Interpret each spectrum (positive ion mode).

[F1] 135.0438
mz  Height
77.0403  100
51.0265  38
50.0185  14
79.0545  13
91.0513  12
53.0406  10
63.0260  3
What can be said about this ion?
Best ion formula, uncertain: C8H7O2+. Possibly formed in the source. Much of the strong signal is not assigned to this ion. Eluted at 6.4 min.

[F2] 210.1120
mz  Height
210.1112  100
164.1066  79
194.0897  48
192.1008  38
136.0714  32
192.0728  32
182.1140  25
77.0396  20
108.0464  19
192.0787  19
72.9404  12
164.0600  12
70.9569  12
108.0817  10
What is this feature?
C11H16NO3+; most likely C11H15NO3 as [M+H]+. No structure assigned. Eluted at 6.4 min.

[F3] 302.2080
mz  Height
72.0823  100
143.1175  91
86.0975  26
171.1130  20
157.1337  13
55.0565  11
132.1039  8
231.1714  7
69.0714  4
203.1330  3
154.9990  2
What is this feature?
C14H28N3O4+; most likely C14H27N3O4 as [M+H]+. No structure assigned. (p = 0.98). Eluted at 6.4 min.
Possible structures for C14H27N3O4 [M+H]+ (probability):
  0.11 Ala-Val-Ile, CCC(C)C(NC(=O)C(NC(=O)C(C)N)C(C)C)C(=O)O
  0.11 Ala-Val-Leu, CC(C)CC(NC(=O)C(NC(=O)C(C)N)C(C)C)C(=O)O
  0.78 not listed
Fragment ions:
  86.0975 C5H12N+
  143.1175 C7H15N2O+
  157.1337 C8H17N2O+
  171.1130 C8H15N2O2+
  231.1714 C11H23N2O3+ (C3H5NO lost)

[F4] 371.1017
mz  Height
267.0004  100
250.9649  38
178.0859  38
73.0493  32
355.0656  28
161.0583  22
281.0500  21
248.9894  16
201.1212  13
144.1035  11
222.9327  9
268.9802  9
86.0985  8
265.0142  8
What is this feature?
Reads as siloxane background ion. (p = 0.95). Eluted at 6.4 min.

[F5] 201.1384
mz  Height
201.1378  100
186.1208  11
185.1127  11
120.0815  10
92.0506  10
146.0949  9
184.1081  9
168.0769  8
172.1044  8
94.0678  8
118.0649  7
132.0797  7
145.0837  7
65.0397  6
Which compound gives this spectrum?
Best ion formula, uncertain: C13H17N2+. Eluted at 6.4 min.

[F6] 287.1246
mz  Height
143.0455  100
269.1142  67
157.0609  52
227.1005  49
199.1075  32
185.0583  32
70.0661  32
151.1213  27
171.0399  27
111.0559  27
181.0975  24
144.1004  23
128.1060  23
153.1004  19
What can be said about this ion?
Precursor loses H2O to 269.1142. By mass alone: 111.0559 C5H7N2O+, 70.0661 C4H8N+. No formula scored well. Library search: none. Eluted at 6.4 min.

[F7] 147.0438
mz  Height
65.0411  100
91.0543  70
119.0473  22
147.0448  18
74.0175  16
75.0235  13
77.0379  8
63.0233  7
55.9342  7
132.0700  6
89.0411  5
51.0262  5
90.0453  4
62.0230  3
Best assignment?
Composition C9H7O2+; not identified further. This scan alone may not settle the call. Eluted at 6.4 min.

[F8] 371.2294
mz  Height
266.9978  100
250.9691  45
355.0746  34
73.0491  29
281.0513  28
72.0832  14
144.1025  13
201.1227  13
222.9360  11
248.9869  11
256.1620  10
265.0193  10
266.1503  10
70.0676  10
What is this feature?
Reads as siloxane background ion. (p = 0.95). Eluted at 6.4 min.

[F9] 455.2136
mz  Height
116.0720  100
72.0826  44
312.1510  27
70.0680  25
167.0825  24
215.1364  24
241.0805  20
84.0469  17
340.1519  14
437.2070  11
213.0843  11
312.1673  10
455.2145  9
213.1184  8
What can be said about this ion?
Best ion formula, uncertain: C20H31N4O8+. The call may need more than this one scan. Eluted at 6.4 min.

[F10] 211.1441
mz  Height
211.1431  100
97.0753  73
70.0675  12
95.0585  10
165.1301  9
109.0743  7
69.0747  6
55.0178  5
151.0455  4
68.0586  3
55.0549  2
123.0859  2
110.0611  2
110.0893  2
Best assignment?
Best ion formula, uncertain: C11H19N2O2+. The call may need more than this one scan. (p = 0.67). Eluted at 6.5 min.
Possible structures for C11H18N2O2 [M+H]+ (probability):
  0.13 6-(4,5-dimethylimidazol-1-yl)hexanoic acid, Cc1ncn(CCCCCC(=O)O)c1C
  0.87 not listed
Fragment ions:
  55.0178 C3H3O+
  97.0753 C5H9N2+
  211.1431 C11H19N2O2+ precursor

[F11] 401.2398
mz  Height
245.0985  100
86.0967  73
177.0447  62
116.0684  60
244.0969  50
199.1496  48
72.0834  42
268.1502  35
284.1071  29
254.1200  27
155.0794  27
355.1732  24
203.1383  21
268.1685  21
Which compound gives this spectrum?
By mass alone: 86.0967 C5H12N+. No formula scored well. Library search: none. Eluted at 6.5 min.

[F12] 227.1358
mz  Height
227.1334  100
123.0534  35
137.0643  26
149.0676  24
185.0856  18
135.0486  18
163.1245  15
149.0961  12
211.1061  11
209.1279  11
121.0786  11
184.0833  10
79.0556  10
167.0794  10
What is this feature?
No formula scored well. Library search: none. Eluted at 6.5 min.

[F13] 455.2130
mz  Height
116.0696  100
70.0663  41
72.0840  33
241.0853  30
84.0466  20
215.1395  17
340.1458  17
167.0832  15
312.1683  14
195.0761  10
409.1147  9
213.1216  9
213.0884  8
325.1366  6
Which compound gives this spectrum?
C20H31N4O8+; most likely C20H30N4O8 as [M+H]+. No structure assigned. (p = 0.74). Eluted at 6.5 min.
Possible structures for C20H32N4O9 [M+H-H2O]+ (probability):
  0.18 CC(C)C(NC(=O)C(CCC(=O)O)NC(=O)C(N)CCC(=O)O)C(=O)N1CCCC1C(=O)O (in silico)
  0.82 not listed
Fragment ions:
  70.0663 C4H8N+
  195.0761 C9H11N2O3+
  213.0884 C9H13N2O4+
  215.1395 C10H19N2O3+
  241.0853 C15H13O3+
  325.1366 C10H21N4O8+

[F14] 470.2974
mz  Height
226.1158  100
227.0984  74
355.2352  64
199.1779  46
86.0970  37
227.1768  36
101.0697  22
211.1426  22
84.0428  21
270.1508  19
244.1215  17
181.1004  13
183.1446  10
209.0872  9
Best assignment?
C22H40N5O6+; most likely C22H39N5O6 as [M+H]+. No structure assigned. (p = 0.88). Eluted at 6.5 min.
Fragment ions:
  86.0970 C5H12N+
  181.1004 C14H13+
  209.0872 C5H13N4O5+
  226.1158 C5H16N5O5+
  227.0984 C5H15N4O6+
  227.1768 C12H23N2O2+
  355.2352 C17H31N4O4+

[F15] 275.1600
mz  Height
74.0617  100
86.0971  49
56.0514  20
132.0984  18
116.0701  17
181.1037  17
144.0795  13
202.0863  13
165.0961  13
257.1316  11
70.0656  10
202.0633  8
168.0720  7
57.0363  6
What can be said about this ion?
C12H23N2O5+; most likely C12H22N2O5 as [M+H]+. No structure assigned. Much of the strong signal is not assigned to this ion. Eluted at 6.6 min.

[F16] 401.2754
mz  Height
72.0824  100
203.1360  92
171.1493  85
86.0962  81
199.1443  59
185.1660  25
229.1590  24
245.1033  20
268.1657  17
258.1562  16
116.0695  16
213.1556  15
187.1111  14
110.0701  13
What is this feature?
C19H37N4O5+; most likely C19H36N4O5 as [M+H]+. No structure assigned. (p = 0.94). Eluted at 6.6 min.
Possible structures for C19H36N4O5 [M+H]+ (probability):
  0.13 CCC(C)C(NC(=O)C(NC(=O)C(N)C(C)C)C(C)C)C(=O)NC(C)C(=O)O
  0.06 CCC(C)C(NC(=O)C(C)NC(=O)C(NC(=O)C(N)C(C)C)C(C)C)C(=O)O (in silico)
  0.05 CC(C)CC(NC(=O)C(C)NC(=O)C(NC(=O)C(N)C(C)C)C(C)C)C(=O)O (in silico)
  0.76 not listed
Fragment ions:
  86.0962 C5H12N+
  110.0701 C5H8N3+
  171.1493 C9H19N2O+
  185.1660 C10H21N2O+
  187.1111 C13H15O+
  199.1443 C10H19N2O2+
  229.1590 C16H21O+
  268.1657 C13H22N3O3+

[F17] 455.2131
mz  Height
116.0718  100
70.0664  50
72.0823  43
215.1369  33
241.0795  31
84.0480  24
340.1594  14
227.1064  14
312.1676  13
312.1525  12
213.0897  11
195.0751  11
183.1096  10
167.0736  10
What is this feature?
C20H31N4O8+; most likely C20H30N4O8 as [M+H]+. No structure assigned. (p = 0.72). Eluted at 6.6 min.
Possible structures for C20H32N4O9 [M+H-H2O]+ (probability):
  0.18 CC(C)C(NC(=O)C(CCC(=O)O)NC(=O)C(N)CCC(=O)O)C(=O)N1CCCC1C(=O)O (in silico)
  0.82 not listed
Fragment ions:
  70.0664 C4H8N+
  116.0718 C5H10NO2+
  183.1096 C4H15N4O4+
  195.0751 C9H11N2O3+
  227.1064 C15H15O2+

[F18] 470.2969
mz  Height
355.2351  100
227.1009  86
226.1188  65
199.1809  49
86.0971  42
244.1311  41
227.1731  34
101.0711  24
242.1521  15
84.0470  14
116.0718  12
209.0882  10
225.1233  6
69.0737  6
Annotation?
C22H40N5O6+; most likely C22H39N5O6 as [M+H]+. No structure assigned. (p = 0.90). Eluted at 6.6 min.
Fragment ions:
  86.0971 C5H12N+
  101.0711 C4H9N2O+
  116.0718 C5H10NO2+
  199.1809 C11H23N2O+
  209.0882 C5H13N4O5+
  225.1233 C11H17N2O3+
  226.1188 C10H16N3O3+
  355.2351 C17H31N4O4+

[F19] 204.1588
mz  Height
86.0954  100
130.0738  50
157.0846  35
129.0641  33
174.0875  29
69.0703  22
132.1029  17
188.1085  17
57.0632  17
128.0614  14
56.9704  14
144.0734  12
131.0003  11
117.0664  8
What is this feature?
Best ion formula, uncertain: C10H22NO3+. Much of the strong signal is not assigned to this ion. Eluted at 6.6 min.

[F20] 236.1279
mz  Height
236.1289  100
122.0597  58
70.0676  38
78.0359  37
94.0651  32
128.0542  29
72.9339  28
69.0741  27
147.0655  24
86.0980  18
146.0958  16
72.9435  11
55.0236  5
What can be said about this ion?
Best ion formula, uncertain: C13H18NO3+. Eluted at 6.6 min.

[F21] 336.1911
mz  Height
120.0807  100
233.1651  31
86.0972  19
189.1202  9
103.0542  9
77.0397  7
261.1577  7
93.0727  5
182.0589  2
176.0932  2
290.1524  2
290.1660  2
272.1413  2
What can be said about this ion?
Tentatively Phe-Ile-Gly, CCC(C)C(NC(=O)C(N)Cc1ccccc1)C(=O)NCC(=O)O or a related isomer (C17H25N3O4, [M+H]+). (p = 0.52). Eluted at 6.6 min.
Possible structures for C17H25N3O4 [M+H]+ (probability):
  0.11 Phe-Leu-Gly, CC(C)CC(NC(=O)C(N)Cc1ccccc1)C(=O)NCC(=O)O
  0.10 Phe-Ile-Gly, CCC(C)C(NC(=O)C(N)Cc1ccccc1)C(=O)NCC(=O)O
  0.79 not listed
Fragment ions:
  77.0397 C6H5+
  86.0972 C5H12N+
  103.0542 C8H7+
  120.0807 C8H10N+
  233.1651 C14H21N2O+

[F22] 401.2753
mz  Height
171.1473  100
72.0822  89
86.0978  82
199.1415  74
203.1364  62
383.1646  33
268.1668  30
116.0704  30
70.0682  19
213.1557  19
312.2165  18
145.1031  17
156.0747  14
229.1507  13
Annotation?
By mass alone: 116.0704 C5H10NO2+, 86.0978 C5H12N+. No formula scored well. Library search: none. Eluted at 6.6 min.

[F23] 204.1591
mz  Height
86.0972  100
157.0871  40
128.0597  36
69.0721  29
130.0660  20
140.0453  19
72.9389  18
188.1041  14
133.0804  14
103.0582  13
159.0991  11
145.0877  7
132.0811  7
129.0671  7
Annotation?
Best ion formula, uncertain: C10H22NO3+. Much of the strong signal is not assigned to this ion. Eluted at 6.6 min.

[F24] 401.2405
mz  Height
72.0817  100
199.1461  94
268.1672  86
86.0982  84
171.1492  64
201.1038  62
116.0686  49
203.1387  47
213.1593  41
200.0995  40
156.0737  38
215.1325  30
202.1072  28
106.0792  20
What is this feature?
By mass alone: 72.0817 C4H10N+. No formula scored well. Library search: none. Eluted at 6.6 min.

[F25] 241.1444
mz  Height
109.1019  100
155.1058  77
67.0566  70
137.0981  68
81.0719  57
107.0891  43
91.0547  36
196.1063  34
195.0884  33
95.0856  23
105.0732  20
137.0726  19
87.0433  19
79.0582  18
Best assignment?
Best ion formula, uncertain: C13H21O4+. The call may need more than this one scan. Much of the strong signal is not assigned to this ion. Eluted at 6.6 min.

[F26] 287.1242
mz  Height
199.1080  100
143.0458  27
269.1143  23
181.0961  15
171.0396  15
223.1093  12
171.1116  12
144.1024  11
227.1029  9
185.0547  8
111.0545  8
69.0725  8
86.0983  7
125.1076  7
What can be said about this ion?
Precursor loses H2O to 269.1143, CH2O2 + H2O to 223.1093. Candidate ion formulas, none certain: C12H19N2O6+ (85% of fragment height). The first would be C12H18N2O6 as [M+H]+. If C12H19N2O6+: peaks explained: 269.1143 C12H17N2O5+, 227.1029 C10H15N2O4+, 223.1093 C11H15N2O3+, 199.1080 C9H15N2O3+, 185.0547 C7H9N2O4+, 181.0961 C9H13N2O2+, 171.1116 C8H15N2O2+, 171.0396 C6H7N2O4+, 144.1024 C7H14NO2+, 143.0458 C5H7N2O3+, 125.1076 C7H13N2+, 111.0545 C5H7N2O+. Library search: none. Eluted at 6.6 min.

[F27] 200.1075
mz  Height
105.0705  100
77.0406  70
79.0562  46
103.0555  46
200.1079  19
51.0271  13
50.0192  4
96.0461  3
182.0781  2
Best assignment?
By mass alone: 105.0705 C8H9+, 103.0555 C8H7+. No formula scored well. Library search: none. Eluted at 6.7 min.

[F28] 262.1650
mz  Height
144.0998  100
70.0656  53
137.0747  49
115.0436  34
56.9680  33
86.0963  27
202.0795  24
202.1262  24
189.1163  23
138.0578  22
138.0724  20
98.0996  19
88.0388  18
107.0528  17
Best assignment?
Best ion formula, uncertain: C12H24NO5+. The call may need more than this one scan. Much of the strong signal is not assigned to this ion. Eluted at 6.7 min.

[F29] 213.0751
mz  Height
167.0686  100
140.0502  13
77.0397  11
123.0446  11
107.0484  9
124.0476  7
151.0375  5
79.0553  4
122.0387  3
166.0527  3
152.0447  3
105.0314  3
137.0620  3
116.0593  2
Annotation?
Best ion formula, uncertain: C10H13O5+. Another ion of the same compound would help confirm this. Eluted at 6.7 min.

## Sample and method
Source given for the study: vinegar
Mass spectrometer: Agilent 5977B,  TripleTOF5600
Material: commercial vinegar
Project: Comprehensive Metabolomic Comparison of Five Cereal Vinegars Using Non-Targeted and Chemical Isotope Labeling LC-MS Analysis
